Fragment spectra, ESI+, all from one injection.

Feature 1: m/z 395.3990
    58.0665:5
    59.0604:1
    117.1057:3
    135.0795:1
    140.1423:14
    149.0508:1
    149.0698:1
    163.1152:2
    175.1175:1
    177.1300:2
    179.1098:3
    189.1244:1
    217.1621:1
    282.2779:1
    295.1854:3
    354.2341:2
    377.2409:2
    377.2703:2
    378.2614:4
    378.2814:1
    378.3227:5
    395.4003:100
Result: Best ion formula, uncertain: C25H51N2O+. Observed at 142 s.

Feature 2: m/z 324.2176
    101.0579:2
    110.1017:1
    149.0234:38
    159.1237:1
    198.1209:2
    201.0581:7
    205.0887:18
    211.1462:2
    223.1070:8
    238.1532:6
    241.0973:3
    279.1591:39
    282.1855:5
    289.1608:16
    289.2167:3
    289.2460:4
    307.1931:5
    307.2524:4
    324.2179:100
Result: Best ion formula, uncertain: C18H30NO4+. A better scan would help confirm this. Observed at 138 s.
Peaks:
149.0234 = C8H5O3+ (C10H25NO lost)
279.1591 = C16H23O4+ (C2H7N lost)
324.2179 = C18H30NO4+ precursor

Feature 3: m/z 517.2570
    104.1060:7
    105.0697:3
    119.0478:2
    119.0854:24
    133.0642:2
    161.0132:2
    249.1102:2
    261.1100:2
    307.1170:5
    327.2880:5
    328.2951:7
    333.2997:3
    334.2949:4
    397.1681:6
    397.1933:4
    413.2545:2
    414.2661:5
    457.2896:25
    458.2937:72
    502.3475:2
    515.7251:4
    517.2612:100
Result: By mass alone: 119.0854 C9H11+, 104.1060 C5H14NO+. No formula scored well. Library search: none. Observed at 116 s.

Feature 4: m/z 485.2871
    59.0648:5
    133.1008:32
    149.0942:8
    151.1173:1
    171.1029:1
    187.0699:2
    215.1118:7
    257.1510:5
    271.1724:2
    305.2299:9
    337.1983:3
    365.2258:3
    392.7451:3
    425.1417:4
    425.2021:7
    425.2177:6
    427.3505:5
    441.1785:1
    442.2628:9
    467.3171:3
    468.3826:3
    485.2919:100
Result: Best ion formula, uncertain: C29H41O6+. A better scan would help confirm this. Observed at 115 s.

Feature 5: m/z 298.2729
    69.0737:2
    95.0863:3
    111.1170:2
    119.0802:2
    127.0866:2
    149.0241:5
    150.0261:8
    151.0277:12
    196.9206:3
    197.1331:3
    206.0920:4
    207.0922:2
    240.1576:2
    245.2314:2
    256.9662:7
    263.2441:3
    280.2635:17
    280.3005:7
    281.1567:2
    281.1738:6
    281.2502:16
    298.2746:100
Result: Ion formula C18H36NO2+; adduct and structure open. Observed at 112 s.

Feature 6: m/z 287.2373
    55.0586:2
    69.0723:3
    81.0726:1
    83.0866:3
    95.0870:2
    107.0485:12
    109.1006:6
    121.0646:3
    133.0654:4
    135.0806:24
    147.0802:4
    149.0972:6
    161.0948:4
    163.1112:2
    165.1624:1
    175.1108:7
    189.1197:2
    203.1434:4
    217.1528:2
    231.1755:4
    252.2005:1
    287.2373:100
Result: C20H31O+; most likely C20H30O as [M+H]+. No structure assigned. Observed at 140 s.
Peaks:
83.0866 = C6H11+
107.0485 = C7H7O+ (C13H24 lost)
109.1006 = C8H13+ (C12H18O lost)
121.0646 = C8H9O+ (C12H22 lost)
133.0654 = C9H9O+ (C11H22 lost)
135.0806 = C9H11O+ (C11H20 lost)
147.0802 = C10H11O+ (C10H20 lost)
149.0972 = C10H13O+ (C10H18 lost)
163.1112 = C11H15O+ (C9H16 lost)
175.1108 = C12H15O+ (C8H16 lost)
203.1434 = C14H19O+ (C6H12 lost)
231.1755 = C16H23O+ (C4H8 lost)
287.2373 = C20H31O+ precursor

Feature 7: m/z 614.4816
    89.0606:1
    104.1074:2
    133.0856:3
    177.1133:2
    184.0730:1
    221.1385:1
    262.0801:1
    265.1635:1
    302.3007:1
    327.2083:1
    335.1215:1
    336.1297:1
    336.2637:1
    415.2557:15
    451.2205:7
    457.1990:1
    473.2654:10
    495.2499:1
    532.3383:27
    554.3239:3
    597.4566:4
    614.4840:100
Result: C31H68NO10+; most likely C31H64O10 as [M+NH4]+. No structure assigned. Observed at 114 s.

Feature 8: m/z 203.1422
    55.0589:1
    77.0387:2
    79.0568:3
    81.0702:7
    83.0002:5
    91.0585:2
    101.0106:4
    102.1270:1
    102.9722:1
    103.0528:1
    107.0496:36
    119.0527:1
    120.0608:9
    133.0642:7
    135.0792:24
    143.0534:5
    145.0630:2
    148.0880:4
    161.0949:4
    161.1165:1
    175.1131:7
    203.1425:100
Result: Ion formula C14H19O+; adduct and structure open. A better scan would help confirm this. Observed at 117 s.

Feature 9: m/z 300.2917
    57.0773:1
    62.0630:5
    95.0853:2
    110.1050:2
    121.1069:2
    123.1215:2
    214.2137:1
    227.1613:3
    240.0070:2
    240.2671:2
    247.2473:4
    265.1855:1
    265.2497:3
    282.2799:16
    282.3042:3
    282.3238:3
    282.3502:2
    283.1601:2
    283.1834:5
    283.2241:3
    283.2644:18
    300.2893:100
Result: Tentatively Palmitoylethanolamide, CCCCCCCCCCCCCCCC(=O)NCCO or a related isomer (C18H37NO2, [M+H]+). Observed at 141 s.
Peaks:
95.0853 = C7H11+
240.2671 = C16H34N+ (C2H4O2 lost)
282.2799 = C18H36NO+ (H2O lost)
283.2644 = C18H35O2+ (NH3 lost)
300.2893 = C18H38NO2+ precursor
Candidates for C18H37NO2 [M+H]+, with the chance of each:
Palmitoylethanolamide, CCCCCCCCCCCCCCCC(=O)NCCO, p=0.50
something else, p=0.50

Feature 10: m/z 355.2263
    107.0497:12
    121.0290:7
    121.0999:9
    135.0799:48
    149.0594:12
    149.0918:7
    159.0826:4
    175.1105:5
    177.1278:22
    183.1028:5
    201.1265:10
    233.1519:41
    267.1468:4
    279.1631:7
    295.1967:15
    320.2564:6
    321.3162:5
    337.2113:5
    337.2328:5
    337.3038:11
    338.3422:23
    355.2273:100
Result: Ion formula C23H31O3+; adduct and structure open. Observed at 112 s.

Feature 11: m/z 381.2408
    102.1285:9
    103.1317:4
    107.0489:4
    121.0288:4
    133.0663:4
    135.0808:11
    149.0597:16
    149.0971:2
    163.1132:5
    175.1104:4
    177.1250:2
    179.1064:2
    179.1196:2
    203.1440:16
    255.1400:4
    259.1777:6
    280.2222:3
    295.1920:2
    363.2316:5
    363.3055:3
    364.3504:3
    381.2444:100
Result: C25H33O3+; most likely C25H32O3 as [M+H]+. No structure assigned. A better scan would help confirm this. Observed at 133 s.
Peaks:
107.0489 = C7H7O+
121.0288 = C7H5O2+
135.0808 = C9H11O+
149.0597 = C9H9O2+
149.0971 = C10H13O+
179.1064 = C11H15O2+
203.1440 = C14H19O+ (C11H14O2 lost)
363.2316 = C25H31O2+ (H2O lost)
381.2444 = C25H33O3+ precursor
Candidates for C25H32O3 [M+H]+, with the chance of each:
Nilestriol, C#CC1(O)C(O)CC2C3CCc4cc(OC5CCCC5)ccc4C3CCC21C, p=0.34
COc1ccc(C2(C)CCC(C(C)C)C(c3ccc(OC(C)=O)cc3)C2)cc1, p=0.03
COc1ccc(C2(c3ccc(OC(C)=O)cc3)CC(C)C(C)C(C)(C)C2)cc1, p=0.03
something else, p=0.60

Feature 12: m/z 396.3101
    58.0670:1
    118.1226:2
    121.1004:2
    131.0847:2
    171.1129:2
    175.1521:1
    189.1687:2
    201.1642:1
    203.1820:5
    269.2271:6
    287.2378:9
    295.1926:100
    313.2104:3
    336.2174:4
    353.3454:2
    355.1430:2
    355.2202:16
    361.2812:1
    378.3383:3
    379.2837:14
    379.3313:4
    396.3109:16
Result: Ion formula C23H42NO4+; adduct and structure open. Observed at 139 s.

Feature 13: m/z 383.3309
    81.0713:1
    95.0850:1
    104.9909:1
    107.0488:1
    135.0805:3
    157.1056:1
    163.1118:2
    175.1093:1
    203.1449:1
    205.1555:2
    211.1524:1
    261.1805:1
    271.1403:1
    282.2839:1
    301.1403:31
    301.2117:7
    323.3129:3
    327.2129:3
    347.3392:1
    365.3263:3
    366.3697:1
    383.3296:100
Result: Best ion formula, uncertain: C27H43O+. The call may need more than this one scan. Observed at 139 s.

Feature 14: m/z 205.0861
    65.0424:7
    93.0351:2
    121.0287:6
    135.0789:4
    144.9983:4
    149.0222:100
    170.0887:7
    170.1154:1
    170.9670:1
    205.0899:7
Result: Best ion formula, uncertain: C12H13O3+. A better scan would help confirm this. Observed at 140 s.

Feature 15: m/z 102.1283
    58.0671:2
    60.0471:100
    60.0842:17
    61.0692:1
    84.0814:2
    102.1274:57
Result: Best ion formula, uncertain: C6H16N+. Observed at 135 s.

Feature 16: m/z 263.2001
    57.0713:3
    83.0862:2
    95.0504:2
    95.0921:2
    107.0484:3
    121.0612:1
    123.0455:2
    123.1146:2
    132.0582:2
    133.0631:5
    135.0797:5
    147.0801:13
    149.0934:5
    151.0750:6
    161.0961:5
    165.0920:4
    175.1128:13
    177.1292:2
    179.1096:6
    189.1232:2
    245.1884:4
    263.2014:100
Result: Ion formula C17H27O2+; adduct and structure open. A better scan would help confirm this. Observed at 110 s.
Peaks:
83.0862 = C6H11+ (C11H16O2 lost)
107.0484 = C7H7O+ (C10H20O lost)
135.0797 = C9H11O+ (C8H16O lost)
147.0801 = C10H11O+ (C7H16O lost)
151.0750 = C9H11O2+ (C8H16 lost)
161.0961 = C11H13O+ (C6H14O lost)
165.0920 = C10H13O2+ (C7H14 lost)
175.1128 = C12H15O+ (C5H12O lost)
263.2014 = C17H27O2+ precursor
Candidates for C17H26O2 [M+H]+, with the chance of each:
COc1cc(C)cc2c1C(C)CCC2C(C)CCO, p=0.08
COc1cc2c(cc1C)C(C(C)CCO)CCC2C, p=0.04
something else, p=0.88

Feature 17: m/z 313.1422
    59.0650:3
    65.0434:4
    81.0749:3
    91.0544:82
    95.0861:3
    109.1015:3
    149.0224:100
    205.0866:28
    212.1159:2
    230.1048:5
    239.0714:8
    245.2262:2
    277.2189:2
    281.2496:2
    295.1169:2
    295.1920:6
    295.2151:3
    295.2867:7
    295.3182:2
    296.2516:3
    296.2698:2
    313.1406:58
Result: Ranked ion formulas (unconfirmed): C19H21O4+ (score 0.82, explains 55%). Top candidate: [M+H]+ of C19H20O4. Assuming C19H21O4+: peaks explained: 239.0714 C15H11O3+, 205.0866 C12H13O3+, 149.0224 C8H5O3+, 91.0544 C7H7+. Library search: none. Observed at 141 s.

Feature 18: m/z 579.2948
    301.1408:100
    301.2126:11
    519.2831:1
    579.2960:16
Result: Best ion formula, uncertain: C32H44NaO8+. Observed at 137 s.
Peaks:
301.1408 = C16H22NaO4+
301.2126 = C18H30NaO2+
579.2960 = C32H44NaO8+ precursor

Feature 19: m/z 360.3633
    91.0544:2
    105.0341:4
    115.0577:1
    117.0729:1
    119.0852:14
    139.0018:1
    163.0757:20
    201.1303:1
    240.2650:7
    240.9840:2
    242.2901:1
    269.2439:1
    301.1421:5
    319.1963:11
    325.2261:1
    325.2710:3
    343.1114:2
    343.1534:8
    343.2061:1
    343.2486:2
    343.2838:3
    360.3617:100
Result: Ion formula C25H46N+; adduct and structure open. A better scan would help confirm this. Observed at 111 s.

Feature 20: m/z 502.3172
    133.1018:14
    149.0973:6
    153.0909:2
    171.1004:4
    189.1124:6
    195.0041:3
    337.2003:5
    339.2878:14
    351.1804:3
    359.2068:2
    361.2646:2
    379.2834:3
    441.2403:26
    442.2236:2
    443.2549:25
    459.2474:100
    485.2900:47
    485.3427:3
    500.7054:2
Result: Best ion formula, uncertain: C29H44NO6+. The call may need more than this one scan. Observed at 115 s.

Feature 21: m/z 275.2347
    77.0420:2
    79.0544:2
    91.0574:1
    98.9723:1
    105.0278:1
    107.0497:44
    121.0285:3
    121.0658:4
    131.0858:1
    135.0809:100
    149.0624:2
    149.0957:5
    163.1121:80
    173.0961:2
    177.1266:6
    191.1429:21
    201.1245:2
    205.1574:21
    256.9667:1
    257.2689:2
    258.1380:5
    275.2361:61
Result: Ranked ion formulas (unconfirmed): C19H31O+ (score 0.51, explains 74%). Assuming C19H31O+: fragment formulas: 205.1574 C14H21O+, 191.1429 C13H19O+, 177.1266 C12H17O+, 163.1121 C11H15O+, 149.0957 C10H13O+, 135.0809 C9H11O+, 121.0658 C8H9O+, 107.0497 C7H7O+. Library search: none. Observed at 133 s.

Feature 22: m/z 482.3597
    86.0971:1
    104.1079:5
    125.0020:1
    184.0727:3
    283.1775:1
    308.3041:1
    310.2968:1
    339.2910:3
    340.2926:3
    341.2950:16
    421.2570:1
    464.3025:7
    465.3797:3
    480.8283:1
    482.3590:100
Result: A weak lead: LPC O-16:0, C24H52NO6P, [M+H]+. Observed at 115 s.
Peaks:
104.1079 = C5H14NO+
184.0727 = C5H15NO4P+
339.2910 = C21H39O3+ (C3H14NO3P lost)
482.3590 = C24H53NO6P+ precursor

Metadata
Sample origin: Mus musculus
Study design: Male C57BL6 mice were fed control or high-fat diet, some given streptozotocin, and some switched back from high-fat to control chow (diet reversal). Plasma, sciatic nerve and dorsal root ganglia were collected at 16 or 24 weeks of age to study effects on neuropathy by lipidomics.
This injection: material: dorsal root ganglia; treatment: control diet; time: 24 weeks of age; strain: C57BL/6
Study: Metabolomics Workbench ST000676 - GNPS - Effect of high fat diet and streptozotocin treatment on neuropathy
